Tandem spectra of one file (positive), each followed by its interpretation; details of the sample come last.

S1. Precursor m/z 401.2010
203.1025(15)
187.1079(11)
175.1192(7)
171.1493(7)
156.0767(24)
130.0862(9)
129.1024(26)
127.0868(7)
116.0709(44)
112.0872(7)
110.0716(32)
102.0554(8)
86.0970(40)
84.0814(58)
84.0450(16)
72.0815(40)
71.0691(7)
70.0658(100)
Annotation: By mass alone: 171.1493 C9H19N2O+, 156.0767 C6H10N3O2+, 130.0862 C6H12NO2+, 129.1024 C6H13N2O+, 127.0868 C6H11N2O+, 116.0709 C5H10NO2+, 112.0872 C5H10N3+, 110.0716 C5H8N3+, 102.0554 C4H8NO2+, 86.0970 C5H12N+, 84.0814 C5H10N+, 84.0450 C4H6NO+. Often a marker: 110.0716 (histidine immonium), 86.0970 (leucine or isoleucine immonium), 84.0814 (lysine or pipecolate immonium); isomers are possible. Observed at 7.3 min.

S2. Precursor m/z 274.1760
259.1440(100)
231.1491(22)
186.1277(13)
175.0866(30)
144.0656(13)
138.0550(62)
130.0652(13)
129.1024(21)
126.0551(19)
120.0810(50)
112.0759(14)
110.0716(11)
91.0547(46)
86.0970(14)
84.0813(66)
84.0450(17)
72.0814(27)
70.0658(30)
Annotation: Likely formula C12H23N3O4 ([M+H]+, ion C12H24N3O4+). A better scan would help confirm this. Estimated probability 0.93. Observed at 7.3 min.
Peak formulas, by exact mass: 70.0658: C4H8N+; 72.0814: C4H10N+; 84.0450: C4H6NO+; 84.0813: C5H10N+; 86.0970: C5H12N+; 91.0547: C7H7+; 110.0716: C5H8N3+; 112.0759: C6H10NO+; 120.0810: C8H10N+; 126.0551: C6H8NO2+; 129.1024: C6H13N2O+; 130.0652: C9H8N+; 138.0550: C7H8NO2+; 144.0656: C6H10NO3+; 175.0866: C10H11N2O+ loss of C2H13NO3
Chance of each structure for C12H23N3O4 [M+H]+: Val-Gly-Val, CC(C)C(N)C(=O)NCC(=O)NC(C(=O)O)C(C)C, p=0.45; something else, p=0.55

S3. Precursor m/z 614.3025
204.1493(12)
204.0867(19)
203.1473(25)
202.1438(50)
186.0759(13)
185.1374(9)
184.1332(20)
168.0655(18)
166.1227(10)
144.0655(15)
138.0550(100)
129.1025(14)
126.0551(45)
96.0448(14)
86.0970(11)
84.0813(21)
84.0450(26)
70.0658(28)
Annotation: By mass alone: 168.0655 C8H10NO3+, 166.1227 C10H16NO+, 144.0655 C6H10NO3+, 138.0550 C7H8NO2+, 129.1025 C6H13N2O+, 126.0551 C6H8NO2+, 96.0448 C5H6NO+, 86.0970 C5H12N+, 84.0813 C5H10N+, 84.0450 C4H6NO+. Often a marker: 84.0813 (lysine or pipecolate immonium), 84.0450 (glutamate or glutamine fragment); isomers are possible. Observed at 7.3 min.

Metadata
Organism or sample type: Streptomyces cattleya
MS platform: Q Exactive
Genotype: wild type
Extract: methanol
Medium: R5A
Study: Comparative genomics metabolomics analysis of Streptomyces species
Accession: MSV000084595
